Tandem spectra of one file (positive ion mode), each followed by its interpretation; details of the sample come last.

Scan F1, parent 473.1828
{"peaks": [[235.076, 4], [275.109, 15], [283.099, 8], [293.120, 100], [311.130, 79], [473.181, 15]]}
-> Best ion formula, uncertain: C26H25N4O5+. This scan alone may not settle the call. Confidence 0.77. RT 5.2 min.
Fragment ions: 235.076 = C16H11O2+ | 283.099 = C18H11N4+ loss of C8H14O5 | 293.120 = C22H15N+• | 311.130 = C20H15N4+ loss of C6H10O5 | 473.181 = C26H25N4O5+ (precursor)

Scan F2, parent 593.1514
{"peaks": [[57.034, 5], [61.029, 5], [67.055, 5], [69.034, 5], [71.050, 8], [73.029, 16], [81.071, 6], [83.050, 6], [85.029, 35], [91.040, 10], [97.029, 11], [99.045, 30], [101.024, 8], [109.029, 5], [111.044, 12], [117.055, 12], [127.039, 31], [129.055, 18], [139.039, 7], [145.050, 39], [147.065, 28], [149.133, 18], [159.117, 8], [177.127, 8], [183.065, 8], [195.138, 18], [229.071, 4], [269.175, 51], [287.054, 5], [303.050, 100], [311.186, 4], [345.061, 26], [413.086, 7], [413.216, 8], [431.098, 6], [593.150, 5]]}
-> Likely formula C27H28O15 ([M+H]+, ion C27H29O15+). Confidence 0.82. RT 5.1 min.
Fragment ions: 57.034 = C3H5O+ | 61.029 = C2H5O2+ | 67.055 = C5H7+ | 69.034 = C4H5O+ | 71.050 = C4H7O+ | 73.029 = C3H5O2+ | 81.071 = C6H9+ | 83.050 = C5H7O+ | 85.029 = C4H5O2+ | 91.040 = C3H7O3+ | 97.029 = C5H5O2+ | 99.045 = C5H7O2+ | 101.024 = C4H5O3+ | 109.029 = C6H5O2+ | 111.044 = C6H7O2+ | 117.055 = C5H9O3+ | 127.039 = C6H7O3+ | 129.055 = C6H9O3+ | 139.039 = C7H7O3+ | 145.050 = C6H9O4+ | 147.065 = C6H11O4+ | 149.133 = C11H17+ | 159.117 = C12H15+ | 177.127 = C12H17O+ | 195.138 = C12H19O2+ | 229.071 = C10H13O6+ | 303.050 = C15H11O7+ | 345.061 = C17H13O8+ | 431.098 = C21H19O10+ loss of C6H10O5 | 593.150 = C27H29O15+ (precursor)

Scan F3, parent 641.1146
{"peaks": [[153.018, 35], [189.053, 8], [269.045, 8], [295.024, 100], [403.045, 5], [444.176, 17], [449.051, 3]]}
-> Likely formula C30H24O16 ([M+H]+, ion C30H25O16+). Confidence 0.74. RT 5.2 min.
Fragment ions: 153.018 = C7H5O4+ | 269.045 = C15H9O5+

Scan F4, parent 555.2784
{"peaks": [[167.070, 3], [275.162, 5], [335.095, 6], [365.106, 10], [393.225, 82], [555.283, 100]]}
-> Candidate ion formulas, none certain: C26H44NaO11+ (score 0.55, explains 67%). The first would be C26H44O11 as [M+Na]+. Assuming C26H44NaO11+: peaks explained: 393.225 C20H34NaO6+, 365.106 C12H22NaO11+, 335.095 C11H20NaO10+, 275.162 C15H24NaO3+. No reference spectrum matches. RT 5.1 min.

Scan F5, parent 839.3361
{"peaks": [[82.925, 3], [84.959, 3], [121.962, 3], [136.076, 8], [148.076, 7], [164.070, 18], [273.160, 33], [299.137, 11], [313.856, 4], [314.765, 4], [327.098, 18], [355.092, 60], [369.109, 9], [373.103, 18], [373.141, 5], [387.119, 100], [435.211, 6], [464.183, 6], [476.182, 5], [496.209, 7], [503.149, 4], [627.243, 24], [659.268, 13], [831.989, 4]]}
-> Best ion formula, uncertain: C41H51N4O15+. This scan alone may not settle the call. Confidence 0.69. RT 5.1 min.
Fragment ions: 136.076 = C8H10NO+ | 148.076 = C9H10NO+ | 164.070 = C7H8N4O+• | 273.160 = C16H21N2O2+ | 299.137 = C14H21NO6+• | 327.098 = C17H15N2O5+ | 369.109 = C19H17N2O6+ | 373.141 = C19H21N2O6+ | 435.211 = C17H31N4O9+ | 464.183 = C25H26N3O6+ | 476.182 = C26H26N3O6+ | 496.209 = C26H30N3O7+ | 627.243 = C28H39N2O14+ | 659.268 = C29H43N2O15+ loss of C12H8N2
Structure candidates for C41H50N4O15 [M+H]+, most likely first: Ep-PxB-2, COC(=O)C1C(=O)c2c([nH]c(Cc3[nH]c(C=O)c(C)c3CCOC3OC(CO)C(O)C(O)C3O)c2C)C1c1[nH]c(C=C2NC(=O)C(C(O)CO)=C2C)c(C)c1CCC(=O)O: 0.28 | not listed: 0.72

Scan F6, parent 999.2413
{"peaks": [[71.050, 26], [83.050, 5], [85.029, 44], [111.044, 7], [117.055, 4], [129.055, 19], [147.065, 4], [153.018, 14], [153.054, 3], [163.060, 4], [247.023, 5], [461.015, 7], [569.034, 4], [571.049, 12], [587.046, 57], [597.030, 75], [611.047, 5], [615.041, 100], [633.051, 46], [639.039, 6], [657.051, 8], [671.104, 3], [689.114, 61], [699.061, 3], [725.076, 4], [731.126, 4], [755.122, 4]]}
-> Small ions: 129.055 C6H9O3+, 111.044 C6H7O2+, 85.029 C4H5O2+, 83.050 C5H7O+, 71.050 C4H7O+. Formula: undetermined. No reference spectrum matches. RT 5.0 min.

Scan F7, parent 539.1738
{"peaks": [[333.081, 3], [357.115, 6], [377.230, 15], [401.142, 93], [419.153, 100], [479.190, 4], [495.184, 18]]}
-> Likely formula C23H32O13 ([M+Na]+, ion C23H32NaO13+). This scan alone may not settle the call. Confidence 0.91. RT 5.2 min.
Fragment ions: 401.142 = C16H26NaO10+ loss of C7H6O3 | 419.153 = C16H28NaO11+ loss of C7H4O2

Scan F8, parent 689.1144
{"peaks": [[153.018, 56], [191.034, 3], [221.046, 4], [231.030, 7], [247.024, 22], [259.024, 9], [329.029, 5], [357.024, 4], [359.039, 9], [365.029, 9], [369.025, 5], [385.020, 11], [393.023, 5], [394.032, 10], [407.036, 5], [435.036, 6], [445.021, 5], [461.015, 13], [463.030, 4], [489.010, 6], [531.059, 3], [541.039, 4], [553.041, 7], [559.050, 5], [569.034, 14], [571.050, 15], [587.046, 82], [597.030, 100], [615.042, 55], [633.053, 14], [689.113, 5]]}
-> Best ion formula, uncertain: C34H25O16+. Confidence 0.51. RT 5.0 min.
Fragment ions: 153.018 = C7H5O4+ | 231.030 = C12H7O5+ | 247.024 = C12H7O6+ | 259.024 = C13H7O6+ | 587.046 = C29H15O14+ loss of C5H10O2 | 633.053 = C30H17O16+ loss of C4H8 | 689.113 = C34H25O16+ (precursor)

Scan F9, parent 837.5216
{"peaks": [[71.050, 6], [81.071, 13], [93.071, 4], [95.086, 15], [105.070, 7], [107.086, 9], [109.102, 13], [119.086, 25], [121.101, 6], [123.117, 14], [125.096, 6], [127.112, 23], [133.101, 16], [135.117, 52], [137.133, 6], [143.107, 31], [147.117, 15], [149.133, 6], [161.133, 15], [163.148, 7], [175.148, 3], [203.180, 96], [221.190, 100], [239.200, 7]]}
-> Best ion formula, uncertain: C42H77O16+. This ion alone may not settle the call. Confidence 0.65. RT 5.2 min.
Fragment ions: 71.050 = C4H7O+ | 81.071 = C6H9+ | 93.071 = C7H9+ | 95.086 = C7H11+ | 105.070 = C8H9+ | 107.086 = C8H11+ | 109.102 = C8H13+ | 119.086 = C9H11+ | 121.101 = C9H13+ | 123.117 = C9H15+ | 125.096 = C8H13O+ | 127.112 = C8H15O+ | 133.101 = C10H13+ | 135.117 = C10H15+ | 137.133 = C10H17+ | 143.107 = C8H15O2+ | 147.117 = C11H15+ | 149.133 = C11H17+ | 161.133 = C12H17+ | 163.148 = C12H19+ | 203.180 = C15H23+ | 221.190 = C15H25O+

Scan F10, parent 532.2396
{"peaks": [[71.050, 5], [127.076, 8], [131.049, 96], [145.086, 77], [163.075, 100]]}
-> Best ion formula, uncertain: C24H38NO12+. This scan alone may not settle the call. Confidence 0.73. RT 5.2 min.
Fragment ions: 71.050 = C4H7O+ | 127.076 = C7H11O2+ | 131.049 = C9H7O+ | 145.086 = C7H13O3+ | 163.075 = C10H11O2+

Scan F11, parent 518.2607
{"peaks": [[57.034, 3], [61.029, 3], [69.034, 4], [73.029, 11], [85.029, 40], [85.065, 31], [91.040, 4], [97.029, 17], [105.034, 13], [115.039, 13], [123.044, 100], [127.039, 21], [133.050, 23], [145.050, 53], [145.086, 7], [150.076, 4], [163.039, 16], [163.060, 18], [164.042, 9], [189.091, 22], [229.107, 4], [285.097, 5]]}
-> Likely formula C24H36O11 ([M+NH4]+, ion C24H40NO11+). This scan alone may not settle the call. Confidence 0.80. RT 5.0 min.
Fragment ions: 69.034 = C4H5O+ | 73.029 = C3H5O2+ | 85.029 = C4H5O2+ | 85.065 = C5H9O+ | 91.040 = C3H7O3+ | 97.029 = C5H5O2+ | 105.034 = C7H5O+ | 115.039 = C5H7O3+ | 123.044 = C7H7O2+ | 127.039 = C6H7O3+ | 133.050 = C5H9O4+ | 145.050 = C6H9O4+ | 145.086 = C7H13O3+ | 150.076 = C5H12NO4+ | 163.039 = C9H7O3+ | 163.060 = C6H11O5+ | 189.091 = C12H13O2+ | 229.107 = C11H17O5+ | 285.097 = C13H17O7+

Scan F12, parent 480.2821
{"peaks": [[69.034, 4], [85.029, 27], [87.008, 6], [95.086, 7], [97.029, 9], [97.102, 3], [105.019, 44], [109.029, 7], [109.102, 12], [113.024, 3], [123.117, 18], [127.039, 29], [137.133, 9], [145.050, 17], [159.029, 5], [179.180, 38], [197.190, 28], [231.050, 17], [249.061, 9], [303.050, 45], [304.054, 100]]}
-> Likely formula C22H38O10 ([M+NH4]+, ion C22H42NO10+). Confidence 0.94. RT 5.0 min.
Fragment ions: 85.029 = C4H5O2+ | 87.008 = C3H3O3+ | 95.086 = C7H11+ | 97.029 = C5H5O2+ | 105.019 = C3H5O4+ | 109.029 = C6H5O2+ | 109.102 = C8H13+ | 123.117 = C9H15+ | 127.039 = C6H7O3+ | 137.133 = C10H17+ | 145.050 = C6H9O4+ | 159.029 = C6H7O5+ | 179.180 = C13H23+ | 197.190 = C13H25O+ | 231.050 = C9H11O7+ | 249.061 = C9H13O8+

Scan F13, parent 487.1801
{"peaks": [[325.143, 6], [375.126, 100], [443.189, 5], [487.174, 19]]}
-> Best ion formula, uncertain: C22H31O12+. This ion alone may not settle the call. RT 4.9 min.

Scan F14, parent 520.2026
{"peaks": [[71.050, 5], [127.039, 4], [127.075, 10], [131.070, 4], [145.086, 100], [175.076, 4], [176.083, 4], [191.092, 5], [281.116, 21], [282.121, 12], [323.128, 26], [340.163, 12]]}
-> Likely formula C22H30O13 ([M+NH4]+, ion C22H34NO13+). This scan alone may not settle the call. Confidence 0.88. RT 4.9 min.
Fragment ions: 71.050 = C4H7O+ | 127.075 = C7H11O2+ | 131.070 = C6H11O3+ | 145.086 = C7H13O3+ | 191.092 = C8H15O5+ | 323.128 = C20H19O4+ loss of C2H15NO9

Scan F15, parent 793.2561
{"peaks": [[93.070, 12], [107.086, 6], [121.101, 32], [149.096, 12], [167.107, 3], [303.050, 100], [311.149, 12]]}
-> Composition C37H45O19+; not identified further. RT 4.9 min.

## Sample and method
Source: Betula papyrifera
Acquired on: Orbitrap Fusion
Setting: botanical garden, adult live plants
Material: leaf
Dataset: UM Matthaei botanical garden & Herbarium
Keywords: Plant peptides
